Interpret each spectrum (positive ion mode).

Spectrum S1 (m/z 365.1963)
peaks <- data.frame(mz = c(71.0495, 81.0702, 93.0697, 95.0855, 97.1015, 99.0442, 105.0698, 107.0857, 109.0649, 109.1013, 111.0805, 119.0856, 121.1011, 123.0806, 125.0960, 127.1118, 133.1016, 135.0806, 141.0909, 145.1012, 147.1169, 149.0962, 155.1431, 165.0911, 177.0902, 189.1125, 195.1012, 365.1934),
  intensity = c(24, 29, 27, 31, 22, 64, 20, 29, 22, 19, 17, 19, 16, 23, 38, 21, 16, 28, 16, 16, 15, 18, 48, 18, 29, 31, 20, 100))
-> Best ion formula, uncertain: C20H29O6+. This ion alone may not settle the call. It comes off at 4.2 min.
Peak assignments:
71.0495: C4H7O+
81.0702: C6H9+
93.0697: C7H9+
95.0855: C7H11+
97.1015: C7H13+
99.0442: C5H7O2+
105.0698: C8H9+
107.0857: C8H11+
109.0649: C7H9O+
109.1013: C8H13+
111.0805: C7H11O+
119.0856: C9H11+
127.1118: C8H15O+
135.0806: C9H11O+
141.0909: C8H13O2+
145.1012: C11H13+
147.1169: C11H15+
149.0962: C10H13O+
155.1431: C10H19O+
165.0911: C10H13O2+
177.0902: C11H13O2+
189.1125: C9H17O4+
195.1012: C11H15O3+
365.1934: precursor

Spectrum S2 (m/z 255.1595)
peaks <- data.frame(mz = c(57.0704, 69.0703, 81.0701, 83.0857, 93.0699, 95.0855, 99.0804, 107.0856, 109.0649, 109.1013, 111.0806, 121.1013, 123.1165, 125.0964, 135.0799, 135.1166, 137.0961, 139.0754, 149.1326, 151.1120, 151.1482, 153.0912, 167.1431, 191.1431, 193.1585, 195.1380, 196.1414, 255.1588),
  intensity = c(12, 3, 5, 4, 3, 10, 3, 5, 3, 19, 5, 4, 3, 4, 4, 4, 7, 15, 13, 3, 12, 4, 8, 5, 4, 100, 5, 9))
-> Likely formula C14H22O4 ([M+H]+, ion C14H23O4+). It comes off at 4.2 min.
Peak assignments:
57.0704: C4H9+
81.0701: C6H9+
83.0857: C6H11+
95.0855: C7H11+
107.0856: C8H11+
109.1013: C8H13+
111.0806: C7H11O+
135.0799: C9H11O+
135.1166: C10H15+
137.0961: C9H13O+
139.0754: C8H11O2+
149.1326: C11H17+
151.1482: C11H19+
153.0912: C9H13O2+
167.1431: C11H19O+ loss of C3H4O3
191.1431: C13H19O+ loss of CH2O2 + H2O
195.1380: C12H19O2+ loss of C2H4O2
255.1588: precursor

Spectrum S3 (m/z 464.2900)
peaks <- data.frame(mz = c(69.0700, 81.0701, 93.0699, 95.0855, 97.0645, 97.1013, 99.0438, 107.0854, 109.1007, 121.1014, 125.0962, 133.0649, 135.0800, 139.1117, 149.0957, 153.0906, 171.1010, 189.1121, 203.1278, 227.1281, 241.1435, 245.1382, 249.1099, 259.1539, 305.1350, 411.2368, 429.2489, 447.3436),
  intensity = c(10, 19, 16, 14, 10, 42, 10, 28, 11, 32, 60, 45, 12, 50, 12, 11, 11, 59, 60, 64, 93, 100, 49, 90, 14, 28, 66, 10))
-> Fragments with one fitting formula: 109.1007 C8H13+, 107.0854 C8H11+, 97.1013 C7H13+, 95.0855 C7H11+, 93.0699 C7H9+, 81.0701 C6H9+, 69.0700 C5H9+. Formula: undetermined. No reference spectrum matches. It comes off at 4.2 min.

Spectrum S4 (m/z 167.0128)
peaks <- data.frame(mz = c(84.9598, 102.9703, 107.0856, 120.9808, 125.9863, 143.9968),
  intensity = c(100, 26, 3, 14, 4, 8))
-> Likely inorganic or metal-containing ion. It comes off at 4.2 min.

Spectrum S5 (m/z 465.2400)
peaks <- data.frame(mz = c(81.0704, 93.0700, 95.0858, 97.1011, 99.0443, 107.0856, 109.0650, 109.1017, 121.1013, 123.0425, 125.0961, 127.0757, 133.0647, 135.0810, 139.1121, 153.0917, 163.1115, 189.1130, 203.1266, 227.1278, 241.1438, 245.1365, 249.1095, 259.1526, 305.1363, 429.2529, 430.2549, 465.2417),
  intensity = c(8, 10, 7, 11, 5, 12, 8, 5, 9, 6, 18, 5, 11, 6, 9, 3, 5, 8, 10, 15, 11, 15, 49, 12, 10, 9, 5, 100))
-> Fragments with one fitting formula: 135.0810 C9H11O+, 109.1017 C8H13+, 107.0856 C8H11+, 97.1011 C7H13+, 95.0858 C7H11+, 93.0700 C7H9+, 81.0704 C6H9+. Formula: undetermined. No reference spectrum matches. It comes off at 4.2 min.

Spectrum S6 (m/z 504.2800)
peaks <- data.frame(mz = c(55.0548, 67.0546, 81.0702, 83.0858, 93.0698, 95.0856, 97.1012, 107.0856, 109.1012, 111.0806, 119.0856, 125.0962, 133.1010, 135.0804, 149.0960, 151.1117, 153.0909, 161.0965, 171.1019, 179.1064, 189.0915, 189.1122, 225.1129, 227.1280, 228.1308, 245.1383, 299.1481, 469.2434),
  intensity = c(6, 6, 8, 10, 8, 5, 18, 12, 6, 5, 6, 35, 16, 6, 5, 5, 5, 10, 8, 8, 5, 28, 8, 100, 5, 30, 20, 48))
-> Best ion formula, uncertain: C24H42NO10+. This ion alone may not settle the call. It comes off at 4.2 min.
Peak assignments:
55.0548: C4H7+
67.0546: C5H7+
81.0702: C6H9+
83.0858: C6H11+
93.0698: C7H9+
95.0856: C7H11+
97.1012: C7H13+
107.0856: C8H11+
109.1012: C8H13+
111.0806: C7H11O+
119.0856: C9H11+
135.0804: C9H11O+
149.0960: C10H13O+
151.1117: C10H15O+
153.0909: C9H13O2+
161.0965: C11H13O+
171.1019: C9H15O3+
179.1064: C11H15O2+
189.0915: C12H13O2+
189.1122: C9H17O4+
225.1129: C12H17O4+
227.1280: C12H19O4+
245.1383: C12H21O5+
299.1481: C15H23O6+
469.2434: C24H37O9+ loss of H2O + NH3

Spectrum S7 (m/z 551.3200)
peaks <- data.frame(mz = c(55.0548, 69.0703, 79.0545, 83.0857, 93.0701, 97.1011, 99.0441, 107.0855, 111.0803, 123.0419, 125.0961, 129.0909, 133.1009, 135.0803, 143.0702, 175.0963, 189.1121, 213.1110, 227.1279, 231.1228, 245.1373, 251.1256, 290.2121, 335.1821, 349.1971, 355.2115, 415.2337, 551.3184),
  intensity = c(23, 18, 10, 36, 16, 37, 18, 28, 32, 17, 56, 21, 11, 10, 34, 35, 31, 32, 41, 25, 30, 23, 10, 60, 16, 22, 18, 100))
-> Likely formula C30H48O10 ([M+H-H2O]+, ion C30H47O9+). A better scan would help confirm this. It comes off at 4.2 min.
Peak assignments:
55.0548: C4H7+
69.0703: C5H9+
79.0545: C6H7+
83.0857: C6H11+
93.0701: C7H9+
97.1011: C7H13+
99.0441: C5H7O2+
107.0855: C8H11+
111.0803: C7H11O+
129.0909: C7H13O2+
135.0803: C9H11O+
143.0702: C7H11O3+
175.0963: C8H15O4+
189.1121: C9H17O4+
213.1110: C11H17O4+
227.1279: C12H19O4+
231.1228: C11H19O5+
245.1373: C12H21O5+
355.2115: C19H31O6+
415.2337: C21H35O8+
551.3184: precursor

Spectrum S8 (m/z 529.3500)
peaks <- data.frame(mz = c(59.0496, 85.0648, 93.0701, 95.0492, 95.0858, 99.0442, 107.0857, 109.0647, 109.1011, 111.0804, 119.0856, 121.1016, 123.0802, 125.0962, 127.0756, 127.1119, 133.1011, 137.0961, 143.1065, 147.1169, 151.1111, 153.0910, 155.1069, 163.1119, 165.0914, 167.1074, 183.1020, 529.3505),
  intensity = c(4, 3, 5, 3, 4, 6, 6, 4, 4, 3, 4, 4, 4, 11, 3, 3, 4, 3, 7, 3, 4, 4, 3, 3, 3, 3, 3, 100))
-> Candidate ion formulas, none certain: C32H49O6+ (100% of fragment height); C27H49N2O8+ (100% of fragment height); C30H50NaO6+ (100% of fragment height). Under C32H49O6+: fragment formulas: 183.1020 C10H15O3+, 167.1074 C10H15O2+, 165.0914 C10H13O2+, 163.1119 C11H15O+, 155.1069 C9H15O2+, 153.0910 C9H13O2+, 151.1111 C10H15O+, 147.1169 C11H15+, 143.1065 C8H15O2+, 137.0961 C9H13O+, 127.1119 C8H15O+, 127.0756 C7H11O2+, 119.0856 C9H11+, 111.0804 C7H11O+, 109.1011 C8H13+, 109.0647 C7H9O+, 107.0857 C8H11+, 99.0442 C5H7O2+, 95.0858 C7H11+, 95.0492 C6H7O+, 93.0701 C7H9+, 85.0648 C5H9O+, 59.0496 C3H7O+. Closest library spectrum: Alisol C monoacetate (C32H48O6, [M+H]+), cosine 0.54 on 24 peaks; too weak to name it. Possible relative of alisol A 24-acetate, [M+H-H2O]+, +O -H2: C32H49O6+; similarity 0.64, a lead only. It comes off at 4.2 min.

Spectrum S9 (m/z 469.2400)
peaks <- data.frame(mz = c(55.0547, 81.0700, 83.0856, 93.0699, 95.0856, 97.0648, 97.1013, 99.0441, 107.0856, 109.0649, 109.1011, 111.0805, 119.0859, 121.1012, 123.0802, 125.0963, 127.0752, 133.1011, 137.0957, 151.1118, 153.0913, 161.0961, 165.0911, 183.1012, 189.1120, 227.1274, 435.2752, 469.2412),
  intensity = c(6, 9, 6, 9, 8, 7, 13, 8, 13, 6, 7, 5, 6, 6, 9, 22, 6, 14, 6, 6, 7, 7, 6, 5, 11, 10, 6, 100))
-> Best ion formula, uncertain: C22H38NaO9+. It comes off at 4.2 min.
Peak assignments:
55.0547: C4H7+
81.0700: C6H9+
83.0856: C6H11+
93.0699: C7H9+
95.0856: C7H11+
97.0648: C6H9O+
97.1013: C7H13+
99.0441: C5H7O2+
107.0856: C8H11+
109.0649: C7H9O+
109.1011: C8H13+
111.0805: C7H11O+
119.0859: C9H11+
127.0752: C7H11O2+
137.0957: C9H13O+
151.1118: C10H15O+
153.0913: C9H13O2+
161.0961: C11H13O+
165.0911: C10H13O2+
183.1012: C10H15O3+
189.1120: C9H17O4+
227.1274: C12H19O4+
469.2412: precursor

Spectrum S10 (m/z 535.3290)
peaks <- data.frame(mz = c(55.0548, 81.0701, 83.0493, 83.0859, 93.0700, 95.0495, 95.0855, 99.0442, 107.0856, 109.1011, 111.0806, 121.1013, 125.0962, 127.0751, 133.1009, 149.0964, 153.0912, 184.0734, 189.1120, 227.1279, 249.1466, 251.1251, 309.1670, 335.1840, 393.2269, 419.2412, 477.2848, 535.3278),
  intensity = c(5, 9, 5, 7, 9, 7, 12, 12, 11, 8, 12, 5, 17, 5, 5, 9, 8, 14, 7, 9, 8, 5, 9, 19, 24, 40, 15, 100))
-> Fragments with one fitting formula: 109.1011 C8H13+, 107.0856 C8H11+, 95.0855 C7H11+, 93.0700 C7H9+, 83.0859 C6H11+, 81.0701 C6H9+, 55.0548 C4H7+. Candidate ion formulas, none certain: C30H47O8+ (92% of fragment height). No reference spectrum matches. It comes off at 4.2 min.

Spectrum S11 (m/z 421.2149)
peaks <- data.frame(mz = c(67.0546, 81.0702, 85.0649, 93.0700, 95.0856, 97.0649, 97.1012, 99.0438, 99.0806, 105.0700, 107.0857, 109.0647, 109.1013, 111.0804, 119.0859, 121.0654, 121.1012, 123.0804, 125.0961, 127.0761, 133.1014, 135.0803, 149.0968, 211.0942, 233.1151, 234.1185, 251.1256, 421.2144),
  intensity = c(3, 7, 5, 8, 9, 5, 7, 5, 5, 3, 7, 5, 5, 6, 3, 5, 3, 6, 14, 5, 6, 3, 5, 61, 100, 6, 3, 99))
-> Fragments with one fitting formula: 149.0968 C10H13O+, 121.0654 C8H9O+, 109.1013 C8H13+, 107.0857 C8H11+, 97.1012 C7H13+, 95.0856 C7H11+, 93.0700 C7H9+, 81.0702 C6H9+. Formula: undetermined. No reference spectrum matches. It comes off at 4.3 min.

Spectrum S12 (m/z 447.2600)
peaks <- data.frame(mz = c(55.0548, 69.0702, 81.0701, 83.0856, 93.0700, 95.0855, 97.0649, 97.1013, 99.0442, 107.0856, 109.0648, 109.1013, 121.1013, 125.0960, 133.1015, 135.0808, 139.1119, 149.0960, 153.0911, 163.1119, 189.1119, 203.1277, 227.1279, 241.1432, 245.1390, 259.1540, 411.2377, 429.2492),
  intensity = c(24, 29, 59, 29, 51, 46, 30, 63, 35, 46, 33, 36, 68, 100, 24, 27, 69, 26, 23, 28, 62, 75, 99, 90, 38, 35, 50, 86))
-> Best ion formula, uncertain: C22H39O9+. It comes off at 4.3 min.
Peak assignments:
55.0548: C4H7+
69.0702: C5H9+
81.0701: C6H9+
83.0856: C6H11+
93.0700: C7H9+
95.0855: C7H11+
97.0649: C6H9O+
97.1013: C7H13+
99.0442: C5H7O2+
107.0856: C8H11+
109.0648: C7H9O+
109.1013: C8H13+
135.0808: C9H11O+
139.1119: C9H15O+
149.0960: C10H13O+
153.0911: C9H13O2+
163.1119: C11H15O+
189.1119: C9H17O4+
203.1277: C10H19O4+
227.1279: C12H19O4+
241.1432: C13H21O4+
245.1390: C12H21O5+
259.1540: C13H23O5+
411.2377: C22H35O7+ loss of 2 H2O
429.2492: C22H37O8+ loss of H2O

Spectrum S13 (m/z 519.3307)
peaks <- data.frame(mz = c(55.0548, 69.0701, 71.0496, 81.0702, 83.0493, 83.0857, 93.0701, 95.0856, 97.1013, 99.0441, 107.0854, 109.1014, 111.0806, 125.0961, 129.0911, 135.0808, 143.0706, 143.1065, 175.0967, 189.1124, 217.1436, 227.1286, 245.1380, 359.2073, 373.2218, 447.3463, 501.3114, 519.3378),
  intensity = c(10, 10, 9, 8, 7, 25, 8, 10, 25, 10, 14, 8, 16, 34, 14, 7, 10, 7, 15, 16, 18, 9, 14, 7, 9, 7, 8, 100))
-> Fragments with one fitting formula: 109.1014 C8H13+, 107.0854 C8H11+, 97.1013 C7H13+, 95.0856 C7H11+, 93.0701 C7H9+, 83.0857 C6H11+, 81.0702 C6H9+, 71.0496 C4H7O+, 69.0701 C5H9+, 55.0548 C4H7+. Candidate ion formulas, none certain: C30H47O7+ (96% of fragment height). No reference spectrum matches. It comes off at 4.3 min.

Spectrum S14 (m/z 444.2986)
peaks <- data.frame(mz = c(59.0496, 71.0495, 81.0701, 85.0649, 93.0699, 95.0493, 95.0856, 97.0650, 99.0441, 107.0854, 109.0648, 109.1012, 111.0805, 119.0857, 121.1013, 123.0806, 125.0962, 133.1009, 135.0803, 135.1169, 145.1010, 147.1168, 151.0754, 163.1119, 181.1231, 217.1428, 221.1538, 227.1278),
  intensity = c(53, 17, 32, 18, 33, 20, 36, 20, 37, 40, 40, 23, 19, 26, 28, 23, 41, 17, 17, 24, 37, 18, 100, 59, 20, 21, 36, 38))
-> Likely formula C23H38O7 ([M+NH4]+, ion C23H42NO7+). A better scan would help confirm this. It comes off at 4.3 min.
Peak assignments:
59.0496: C3H7O+
71.0495: C4H7O+
81.0701: C6H9+
85.0649: C5H9O+
93.0699: C7H9+
95.0493: C6H7O+
95.0856: C7H11+
97.0650: C6H9O+
99.0441: C5H7O2+
107.0854: C8H11+
109.0648: C7H9O+
109.1012: C8H13+
111.0805: C7H11O+
119.0857: C9H11+
135.0803: C9H11O+
135.1169: C10H15+
145.1010: C11H13+
147.1168: C11H15+
151.0754: C9H11O2+
163.1119: C11H15O+
181.1231: C11H17O2+
217.1428: C11H21O4+
221.1538: C14H21O2+
227.1278: C12H19O4+

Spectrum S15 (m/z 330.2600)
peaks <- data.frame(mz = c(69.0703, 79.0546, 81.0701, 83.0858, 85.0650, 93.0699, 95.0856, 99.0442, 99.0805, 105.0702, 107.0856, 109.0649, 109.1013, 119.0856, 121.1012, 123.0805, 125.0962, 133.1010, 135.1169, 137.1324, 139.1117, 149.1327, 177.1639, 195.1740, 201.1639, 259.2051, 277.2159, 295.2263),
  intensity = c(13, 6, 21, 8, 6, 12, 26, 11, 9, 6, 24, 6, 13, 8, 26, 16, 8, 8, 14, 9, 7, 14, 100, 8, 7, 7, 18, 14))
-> Fragments with one fitting formula: 119.0856 C9H11+, 109.1013 C8H13+, 107.0856 C8H11+, 105.0702 C8H9+, 95.0856 C7H11+, 93.0699 C7H9+, 83.0858 C6H11+, 81.0701 C6H9+, 79.0546 C6H7+, 69.0703 C5H9+. Formula: undetermined. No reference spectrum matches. It comes off at 4.3 min.

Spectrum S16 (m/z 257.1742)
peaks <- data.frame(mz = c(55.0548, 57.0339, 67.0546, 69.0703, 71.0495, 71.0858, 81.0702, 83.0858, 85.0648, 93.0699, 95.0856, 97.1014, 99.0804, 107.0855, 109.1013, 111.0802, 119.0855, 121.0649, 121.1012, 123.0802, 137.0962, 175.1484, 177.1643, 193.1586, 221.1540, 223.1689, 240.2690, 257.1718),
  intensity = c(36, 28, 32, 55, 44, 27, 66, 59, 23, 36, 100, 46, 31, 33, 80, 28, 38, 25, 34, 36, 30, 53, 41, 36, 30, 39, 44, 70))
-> Likely the lipid FA 14:2;O2 (C14H24O4, [M+H]+). It comes off at 4.3 min.
Peak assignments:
55.0548: C4H7+
57.0339: C3H5O+
67.0546: C5H7+
69.0703: C5H9+
71.0495: C4H7O+
71.0858: C5H11+
81.0702: C6H9+
83.0858: C6H11+
85.0648: C5H9O+
93.0699: C7H9+
95.0856: C7H11+
97.1014: C7H13+
99.0804: C6H11O+
107.0855: C8H11+
109.1013: C8H13+
111.0802: C7H11O+
119.0855: C9H11+
121.0649: C8H9O+
137.0962: C9H13O+
175.1484: C13H19+ loss of CH6O4
177.1643: C13H21+ loss of CH4O4
193.1586: C13H21O+ loss of CH2O2 + H2O
221.1540: C14H21O2+ loss of 2 H2O

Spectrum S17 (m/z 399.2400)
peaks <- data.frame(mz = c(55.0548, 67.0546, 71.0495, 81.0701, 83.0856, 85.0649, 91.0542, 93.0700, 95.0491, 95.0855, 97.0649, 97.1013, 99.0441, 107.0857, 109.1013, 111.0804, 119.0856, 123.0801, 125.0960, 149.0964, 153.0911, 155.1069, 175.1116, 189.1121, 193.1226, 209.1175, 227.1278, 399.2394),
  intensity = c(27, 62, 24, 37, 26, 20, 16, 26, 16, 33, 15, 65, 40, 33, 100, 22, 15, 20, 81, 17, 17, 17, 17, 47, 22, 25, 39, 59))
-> Likely formula C21H34O7 ([M+H]+, ion C21H35O7+). It comes off at 4.3 min.
Peak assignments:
55.0548: C4H7+
67.0546: C5H7+
71.0495: C4H7O+
81.0701: C6H9+
83.0856: C6H11+
85.0649: C5H9O+
91.0542: C7H7+
93.0700: C7H9+
95.0491: C6H7O+
95.0855: C7H11+
97.0649: C6H9O+
97.1013: C7H13+
99.0441: C5H7O2+
107.0857: C8H11+
109.1013: C8H13+
111.0804: C7H11O+
119.0856: C9H11+
149.0964: C10H13O+
153.0911: C9H13O2+
155.1069: C9H15O2+
175.1116: C12H15O+
189.1121: C9H17O4+
193.1226: C12H17O2+
209.1175: C12H17O3+
227.1278: C12H19O4+
399.2394: precursor

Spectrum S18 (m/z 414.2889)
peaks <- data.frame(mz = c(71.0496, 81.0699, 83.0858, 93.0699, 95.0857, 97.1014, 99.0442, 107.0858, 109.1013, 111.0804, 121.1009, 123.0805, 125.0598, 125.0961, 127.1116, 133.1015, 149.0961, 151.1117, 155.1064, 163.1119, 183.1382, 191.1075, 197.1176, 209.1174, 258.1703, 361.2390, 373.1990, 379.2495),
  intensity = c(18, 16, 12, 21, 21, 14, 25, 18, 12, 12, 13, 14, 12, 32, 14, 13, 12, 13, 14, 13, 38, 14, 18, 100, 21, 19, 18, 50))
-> Fragments with one fitting formula: 109.1013 C8H13+, 107.0858 C8H11+, 97.1014 C7H13+, 95.0857 C7H11+, 93.0699 C7H9+, 83.0858 C6H11+, 81.0699 C6H9+, 71.0496 C4H7O+. Formula: undetermined. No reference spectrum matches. It comes off at 4.3 min.

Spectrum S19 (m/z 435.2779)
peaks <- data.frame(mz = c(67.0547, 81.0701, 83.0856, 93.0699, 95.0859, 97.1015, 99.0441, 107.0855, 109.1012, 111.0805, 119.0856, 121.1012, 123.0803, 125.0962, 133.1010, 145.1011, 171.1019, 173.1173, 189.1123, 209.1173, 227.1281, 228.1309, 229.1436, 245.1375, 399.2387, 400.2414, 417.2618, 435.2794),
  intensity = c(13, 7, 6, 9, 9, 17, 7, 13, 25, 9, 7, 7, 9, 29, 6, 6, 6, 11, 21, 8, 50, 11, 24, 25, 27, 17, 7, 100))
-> Neutral losses: H2O + NH3 to 400.2414. Fragments with one fitting formula: 145.1011 C11H13+, 119.0856 C9H11+, 109.1012 C8H13+, 107.0855 C8H11+, 97.1015 C7H13+, 95.0859 C7H11+, 93.0699 C7H9+, 83.0856 C6H11+, 81.0701 C6H9+, 67.0547 C5H7+. Formula: undetermined. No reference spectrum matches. It comes off at 4.3 min.

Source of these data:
Source: Homo sapiens
Mass spectrometer: Q Exactive
Clinical group: healthy
Method: C18 positive ESI, Q Exactive
Material: vagina
Extract: ethanol-water (9:1)
Project: Amerindians UrbanizationGradient
Accession: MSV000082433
